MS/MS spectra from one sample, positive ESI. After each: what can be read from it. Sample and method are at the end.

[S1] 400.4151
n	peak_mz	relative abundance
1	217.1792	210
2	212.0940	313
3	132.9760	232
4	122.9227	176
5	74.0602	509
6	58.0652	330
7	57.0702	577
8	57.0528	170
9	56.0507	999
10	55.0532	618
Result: Ion formula probably C25H54NO2+. This scan alone may not settle the call. Retention 397 s.

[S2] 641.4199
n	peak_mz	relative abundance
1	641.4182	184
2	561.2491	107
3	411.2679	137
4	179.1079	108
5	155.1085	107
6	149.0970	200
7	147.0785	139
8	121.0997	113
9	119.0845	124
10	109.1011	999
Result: Ion formula probably C42H57O5+. Likely class: Prenol lipids. Retention 398 s.
Peak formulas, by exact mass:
- 641.4182 precursor
- 411.2679 C30H35O+
- 149.0970 C10H13O+
- 119.0845 C9H11+
- 109.1011 C8H13+
Chance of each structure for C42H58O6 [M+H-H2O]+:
- 30% Fucoxanthin, CC(=O)OC1CC(C)(C)C(=C=CC(C)=CC=CC(C)=CC=CC=C(C)C=CC=C(C)C(=O)CC23OC2(C)CC(O)CC3(C)C)C(C)(O)C1
- 70% other

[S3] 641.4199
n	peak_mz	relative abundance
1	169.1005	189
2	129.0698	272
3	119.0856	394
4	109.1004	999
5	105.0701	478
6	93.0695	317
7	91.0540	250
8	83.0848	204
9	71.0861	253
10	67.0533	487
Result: Ion formula probably C42H57O5+. Retention 398 s.
Peak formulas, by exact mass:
- 169.1005 C13H13+
- 129.0698 C10H9+
- 119.0856 C9H11+
- 109.1004 C8H13+
- 105.0701 C8H9+
- 93.0695 C7H9+
- 91.0540 C7H7+
- 83.0848 C6H11+
- 71.0861 C5H11+
- 67.0533 C5H7+

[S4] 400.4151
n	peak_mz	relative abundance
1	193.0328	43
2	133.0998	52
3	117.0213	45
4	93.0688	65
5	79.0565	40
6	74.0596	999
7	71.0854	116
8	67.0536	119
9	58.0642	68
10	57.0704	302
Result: Ion C25H54NO2+, likely [M+H]+ of C25H53NO2; structure open. Retention 398 s.
Peak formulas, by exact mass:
- 74.0596 C3H8NO+
- 71.0854 C5H11+
- 67.0536 C5H7+
- 58.0642 C3H8N+
- 57.0704 C4H9+

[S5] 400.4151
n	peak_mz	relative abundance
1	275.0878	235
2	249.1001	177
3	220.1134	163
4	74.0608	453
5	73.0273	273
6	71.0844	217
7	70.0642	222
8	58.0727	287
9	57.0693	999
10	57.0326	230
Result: Ion formula probably C25H54NO2+. Retention 398 s.

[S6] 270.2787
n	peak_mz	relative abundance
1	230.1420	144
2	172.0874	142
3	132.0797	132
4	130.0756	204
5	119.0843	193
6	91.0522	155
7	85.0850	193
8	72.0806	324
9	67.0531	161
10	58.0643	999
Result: Ion formula probably C17H36NO+. Retention 399 s.

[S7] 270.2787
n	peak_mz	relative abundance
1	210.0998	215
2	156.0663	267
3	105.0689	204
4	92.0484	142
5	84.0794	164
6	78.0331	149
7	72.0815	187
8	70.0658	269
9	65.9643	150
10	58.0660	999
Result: Ion formula probably C17H36NO+. Retention 399 s.

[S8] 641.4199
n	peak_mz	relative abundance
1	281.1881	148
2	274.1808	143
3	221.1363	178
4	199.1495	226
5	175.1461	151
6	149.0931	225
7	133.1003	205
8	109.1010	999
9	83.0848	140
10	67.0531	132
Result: [M+H-H2O]+ of C42H58O6; best candidate, uncertain: Fucoxanthin, CC(=O)OC1CC(C)(C)C(=C=CC(C)=CC=CC(C)=CC=CC=C(C)C=CC=C(C)C(=O)CC23OC2(C)CC(O)CC3(C)C)C(C)(O)C1. Retention 399 s.

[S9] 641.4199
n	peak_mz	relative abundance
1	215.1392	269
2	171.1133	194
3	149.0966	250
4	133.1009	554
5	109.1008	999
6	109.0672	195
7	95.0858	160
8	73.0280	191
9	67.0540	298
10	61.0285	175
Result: [M+H-H2O]+ of C42H58O6; best candidate, uncertain: Fucoxanthin, CC(=O)OC1CC(C)(C)C(=C=CC(C)=CC=CC(C)=CC=CC=C(C)C=CC=C(C)C(=O)CC23OC2(C)CC(O)CC3(C)C)C(C)(O)C1. Retention 399 s.
Peak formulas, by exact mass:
- 149.0966 C10H13O+
- 133.1009 C10H13+
- 109.1008 C8H13+
- 95.0858 C7H11+
- 73.0280 C3H5O2+
- 67.0540 C5H7+
- 61.0285 C2H5O2+
Chance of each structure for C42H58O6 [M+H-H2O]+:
- 56% Fucoxanthin, CC(=O)OC1CC(C)(C)C(=C=CC(C)=CC=CC(C)=CC=CC=C(C)C=CC=C(C)C(=O)CC23OC2(C)CC(O)CC3(C)C)C(C)(O)C1
- 44% other

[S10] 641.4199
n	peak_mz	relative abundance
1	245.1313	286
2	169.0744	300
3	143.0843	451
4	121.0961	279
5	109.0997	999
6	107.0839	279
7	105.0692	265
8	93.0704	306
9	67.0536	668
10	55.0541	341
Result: Ion formula probably C42H57O5+. This scan alone may not settle the call. Retention 399 s.

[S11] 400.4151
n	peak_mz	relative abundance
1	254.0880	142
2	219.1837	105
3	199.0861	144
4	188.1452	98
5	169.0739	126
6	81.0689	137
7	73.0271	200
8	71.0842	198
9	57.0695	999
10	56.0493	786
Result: Ion formula probably C25H54NO2+. Retention 400 s.
Peak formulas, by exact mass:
- 81.0689 C6H9+
- 57.0695 C4H9+

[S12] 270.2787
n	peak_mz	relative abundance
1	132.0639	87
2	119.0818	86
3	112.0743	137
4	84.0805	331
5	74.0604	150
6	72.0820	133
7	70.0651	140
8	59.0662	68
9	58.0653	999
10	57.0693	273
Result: Ion C17H36NO+, likely [M+H]+ of C17H35NO; structure open. This scan alone may not settle the call. Retention 400 s.
Peak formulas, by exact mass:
- 84.0805 C5H10N+
- 74.0604 C3H8NO+
- 70.0651 C4H8N+
- 58.0653 C3H8N+
- 57.0693 C4H9+

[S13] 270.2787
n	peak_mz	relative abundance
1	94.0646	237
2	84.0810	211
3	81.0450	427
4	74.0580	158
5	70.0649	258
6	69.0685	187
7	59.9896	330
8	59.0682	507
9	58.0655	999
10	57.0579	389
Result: Ion formula probably C17H36NO+. Retention 400 s.

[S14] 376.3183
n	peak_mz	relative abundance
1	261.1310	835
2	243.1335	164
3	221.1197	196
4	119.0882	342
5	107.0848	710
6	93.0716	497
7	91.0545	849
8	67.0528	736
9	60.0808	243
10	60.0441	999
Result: Ion formula probably C22H43NNaO2+. This ion alone may not settle the call. Retention 400 s.
Peak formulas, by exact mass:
- 107.0848 C8H11+
- 91.0545 C7H7+
- 60.0808 C3H10N+
- 60.0441 C2H6NO+

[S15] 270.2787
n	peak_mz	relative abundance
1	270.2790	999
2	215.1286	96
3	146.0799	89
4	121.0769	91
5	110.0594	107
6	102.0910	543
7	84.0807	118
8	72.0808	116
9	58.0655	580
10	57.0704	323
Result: Ion C17H36NO+, likely [M]+ of C17H36NO; structure open. Retention 401 s.
Peak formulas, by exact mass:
- 270.2790 precursor
- 102.0910 C5H12NO+
- 84.0807 C5H10N+
- 72.0808 C4H10N+
- 58.0655 C3H8N+
- 57.0704 C4H9+
Chance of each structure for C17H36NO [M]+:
- 26% dodecyl-[(E)-3-hydroxyprop-1-enyl]-dimethylazanium, CCCCCCCCCCCC[N+](C)(C)C=CCO
- 10% dodecyl-dimethyl-(oxiran-2-ylmethyl)azanium, CCCCCCCCCCCC[N+](C)(C)CC1CO1
- 4% dodecyl-dimethyl-(2-oxopropyl)azanium, CCCCCCCCCCCC[N+](C)(C)CC(C)=O
- 60% other

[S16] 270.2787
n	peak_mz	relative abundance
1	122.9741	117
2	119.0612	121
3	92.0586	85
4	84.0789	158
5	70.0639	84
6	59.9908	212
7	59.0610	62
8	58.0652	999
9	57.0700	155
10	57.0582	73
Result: Ion C17H36NO+, likely [M]+ of C17H36NO; structure open. This scan alone may not settle the call. Retention 401 s.
Peak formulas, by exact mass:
- 58.0652 C3H8N+
- 57.0700 C4H9+
Chance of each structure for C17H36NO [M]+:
- 24% dodecyl-[(E)-3-hydroxyprop-1-enyl]-dimethylazanium, CCCCCCCCCCCC[N+](C)(C)C=CCO
- 9% dodecyl-dimethyl-(oxiran-2-ylmethyl)azanium, CCCCCCCCCCCC[N+](C)(C)CC1CO1
- 3% dodecyl-dimethyl-(2-oxopropyl)azanium, CCCCCCCCCCCC[N+](C)(C)CC(C)=O
- 64% other

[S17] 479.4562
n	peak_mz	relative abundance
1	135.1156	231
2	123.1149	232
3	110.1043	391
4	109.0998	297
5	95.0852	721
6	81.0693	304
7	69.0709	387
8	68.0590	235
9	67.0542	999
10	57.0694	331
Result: Fragments with one fitting formula: 95.0852 C7H11+, 81.0693 C6H9+, 67.0542 C5H7+, 57.0694 C4H9+. Formula: undetermined. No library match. Retention 401 s.

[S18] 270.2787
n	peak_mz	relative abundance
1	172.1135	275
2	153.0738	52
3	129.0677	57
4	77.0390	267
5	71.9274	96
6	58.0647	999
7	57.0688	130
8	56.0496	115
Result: Ion formula probably C17H36NO+. Retention 402 s.
Peak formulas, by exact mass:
- 58.0647 C3H8N+
- 56.0496 C3H6N+

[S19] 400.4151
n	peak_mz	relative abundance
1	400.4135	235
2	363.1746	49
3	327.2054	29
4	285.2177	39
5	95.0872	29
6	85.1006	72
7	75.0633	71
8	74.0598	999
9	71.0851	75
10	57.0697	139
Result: Ion C25H54NO2+, likely [M+H]+ of C25H53NO2; structure open. Retention 402 s.
Peak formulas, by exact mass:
- 400.4135 precursor
- 85.1006 C6H13+
- 74.0598 C3H8NO+
- 71.0851 C5H11+
- 57.0697 C4H9+

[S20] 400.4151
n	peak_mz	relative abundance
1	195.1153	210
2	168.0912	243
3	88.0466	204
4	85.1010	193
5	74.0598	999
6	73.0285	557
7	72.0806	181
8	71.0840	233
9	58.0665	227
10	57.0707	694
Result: Ion formula probably C25H54NO2+. Retention 402 s.
Peak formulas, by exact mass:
- 85.1010 C6H13+
- 74.0598 C3H8NO+
- 73.0285 C3H5O2+
- 72.0806 C4H10N+
- 57.0707 C4H9+
Chance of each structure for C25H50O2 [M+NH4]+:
- 23% Pentacosanoic acid, CCCCCCCCCCCCCCCCCCCCCCCCC(=O)O
- 7% tridecyl dodecanoate, CCCCCCCCCCCCCOC(=O)CCCCCCCCCCC
- 5% hexadecyl nonanoate, CCCCCCCCCCCCCCCCOC(=O)CCCCCCCC
- 3% Ethyl tricosanoate, CCCCCCCCCCCCCCCCCCCCCCC(=O)OCC
- 3% Tricosyl acetate, CCCCCCCCCCCCCCCCCCCCCCCOC(C)=O
- 59% other

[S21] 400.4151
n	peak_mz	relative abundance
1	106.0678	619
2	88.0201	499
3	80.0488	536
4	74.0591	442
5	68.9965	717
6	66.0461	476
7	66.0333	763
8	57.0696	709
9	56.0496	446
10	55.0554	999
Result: Ion formula probably C25H54NO2+. This scan alone may not settle the call. Retention 402 s.

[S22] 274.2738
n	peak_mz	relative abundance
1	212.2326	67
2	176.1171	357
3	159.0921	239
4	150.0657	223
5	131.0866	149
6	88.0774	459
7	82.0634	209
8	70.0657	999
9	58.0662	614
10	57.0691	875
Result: Composition C16H36NO2+; not identified further. This scan alone may not settle the call. Retention 402 s.

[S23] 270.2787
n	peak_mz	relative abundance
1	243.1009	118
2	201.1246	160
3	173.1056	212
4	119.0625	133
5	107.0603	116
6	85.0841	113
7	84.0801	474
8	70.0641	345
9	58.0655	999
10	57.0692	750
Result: Composition C17H36NO+; not identified further. This scan alone may not settle the call. Retention 403 s.
Peak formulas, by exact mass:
- 84.0801 C5H10N+
- 70.0641 C4H8N+
- 58.0655 C3H8N+
- 57.0692 C4H9+

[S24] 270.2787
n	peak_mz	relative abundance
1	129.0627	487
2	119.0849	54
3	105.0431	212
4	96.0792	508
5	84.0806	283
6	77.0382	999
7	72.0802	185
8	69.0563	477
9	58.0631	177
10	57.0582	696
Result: Ion formula probably C17H36NO+. Retention 403 s.

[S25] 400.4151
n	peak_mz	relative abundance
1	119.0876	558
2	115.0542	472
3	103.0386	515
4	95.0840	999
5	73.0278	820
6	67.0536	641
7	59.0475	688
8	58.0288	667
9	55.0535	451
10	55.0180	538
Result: Ion formula probably C25H54NO2+. This scan alone may not settle the call. Much of the strong signal is not assigned to this ion. Retention 403 s.

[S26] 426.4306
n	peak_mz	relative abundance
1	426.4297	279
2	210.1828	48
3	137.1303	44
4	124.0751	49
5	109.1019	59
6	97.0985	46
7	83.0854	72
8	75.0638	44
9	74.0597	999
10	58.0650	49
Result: Ion formula probably C27H56NO2+. Retention 404 s.
Peak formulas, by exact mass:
- 426.4297 precursor
- 109.1019 C8H13+
- 83.0854 C6H11+
- 74.0597 C3H8NO+
- 58.0650 C3H8N+

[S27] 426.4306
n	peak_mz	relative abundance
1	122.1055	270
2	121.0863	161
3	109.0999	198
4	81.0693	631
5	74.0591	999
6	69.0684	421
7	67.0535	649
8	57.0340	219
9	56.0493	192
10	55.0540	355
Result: Ion formula probably C27H56NO2+. This scan alone may not settle the call. Retention 404 s.
Peak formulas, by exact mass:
- 81.0693 C6H9+
- 74.0591 C3H8NO+
- 67.0535 C5H7+
- 57.0340 C3H5O+
- 56.0493 C3H6N+
- 55.0540 C4H7+

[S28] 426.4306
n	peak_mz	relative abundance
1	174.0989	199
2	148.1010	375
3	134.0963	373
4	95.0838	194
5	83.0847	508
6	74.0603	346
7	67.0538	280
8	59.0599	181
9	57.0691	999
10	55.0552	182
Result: Ion formula probably C27H56NO2+. Retention 404 s.
Peak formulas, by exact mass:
- 83.0847 C6H11+
- 67.0538 C5H7+
- 57.0691 C4H9+
- 55.0552 C4H7+

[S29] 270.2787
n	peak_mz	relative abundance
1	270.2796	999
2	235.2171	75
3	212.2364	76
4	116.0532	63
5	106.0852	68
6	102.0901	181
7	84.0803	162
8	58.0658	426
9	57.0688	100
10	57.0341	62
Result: Ion C17H36NO+, likely [M+H]+ of C17H35NO; structure open. This scan alone may not settle the call. Retention 404 s.
Peak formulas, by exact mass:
- 270.2796 precursor
- 212.2364 C14H30N+ (loss of C3H6O)
- 84.0803 C5H10N+
- 58.0658 C3H8N+
- 57.0341 C3H5O+
Chance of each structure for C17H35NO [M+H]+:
- 42% 4-tridecylmorpholine, CCCCCCCCCCCCCN1CCOCC1
- 5% 4-(11-methyldodecyl)morpholine, CC(C)CCCCCCCCCCN1CCOCC1
- 3% 4-(10-methyldodecyl)morpholine, CCC(C)CCCCCCCCCN1CCOCC1
- 50% other

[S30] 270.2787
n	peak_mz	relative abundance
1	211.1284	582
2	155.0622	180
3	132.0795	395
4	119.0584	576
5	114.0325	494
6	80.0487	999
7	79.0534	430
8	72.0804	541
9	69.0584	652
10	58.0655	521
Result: Composition C17H36NO+; not identified further. This scan alone may not settle the call. Retention 404 s.

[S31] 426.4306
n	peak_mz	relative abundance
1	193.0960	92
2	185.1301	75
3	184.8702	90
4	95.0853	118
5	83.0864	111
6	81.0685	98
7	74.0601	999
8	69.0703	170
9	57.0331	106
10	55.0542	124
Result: Ion formula probably C27H56NO2+. Retention 404 s.
Peak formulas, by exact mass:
- 95.0853 C7H11+
- 83.0864 C6H11+
- 74.0601 C3H8NO+
- 69.0703 C5H9+
- 57.0331 C3H5O+
- 55.0542 C4H7+

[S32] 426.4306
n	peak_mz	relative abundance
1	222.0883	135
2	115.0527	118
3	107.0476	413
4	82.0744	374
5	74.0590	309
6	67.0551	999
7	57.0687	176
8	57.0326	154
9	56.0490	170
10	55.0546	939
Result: Ion formula probably C27H56NO2+. This scan alone may not settle the call. Retention 405 s.
Peak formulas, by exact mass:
- 67.0551 C5H7+
- 57.0326 C3H5O+
- 55.0546 C4H7+

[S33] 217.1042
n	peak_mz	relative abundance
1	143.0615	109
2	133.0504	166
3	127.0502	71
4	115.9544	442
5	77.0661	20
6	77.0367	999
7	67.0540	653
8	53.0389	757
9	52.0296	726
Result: Fragments with one fitting formula: 67.0540 C5H7+, 53.0389 C4H5+. Formula: undetermined. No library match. Retention 405 s.

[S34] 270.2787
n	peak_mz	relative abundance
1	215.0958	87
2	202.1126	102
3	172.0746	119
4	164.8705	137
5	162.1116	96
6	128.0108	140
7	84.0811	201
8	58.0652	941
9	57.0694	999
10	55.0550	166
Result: Ion C17H36NO+, likely [M]+ of C17H36NO; structure open. This scan alone may not settle the call. Retention 405 s.
Peak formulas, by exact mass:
- 84.0811 C5H10N+
- 58.0652 C3H8N+
- 57.0694 C4H9+
- 55.0550 C4H7+
Chance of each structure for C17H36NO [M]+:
- 24% dodecyl-[(E)-3-hydroxyprop-1-enyl]-dimethylazanium, CCCCCCCCCCCC[N+](C)(C)C=CCO
- 9% dodecyl-dimethyl-(oxiran-2-ylmethyl)azanium, CCCCCCCCCCCC[N+](C)(C)CC1CO1
- 3% dodecyl-dimethyl-(2-oxopropyl)azanium, CCCCCCCCCCCC[N+](C)(C)CC(C)=O
- 64% other

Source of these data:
Organism: Tunicata
Mass spectrometer: 6545 Q-TOF LC/MS
Study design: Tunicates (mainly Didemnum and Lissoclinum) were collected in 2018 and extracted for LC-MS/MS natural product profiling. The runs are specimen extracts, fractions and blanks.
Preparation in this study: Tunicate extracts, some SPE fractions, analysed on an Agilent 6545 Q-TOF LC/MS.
Material: tunicate
Method: Agilent 6545 Q-TOF LC/MS
Dataset: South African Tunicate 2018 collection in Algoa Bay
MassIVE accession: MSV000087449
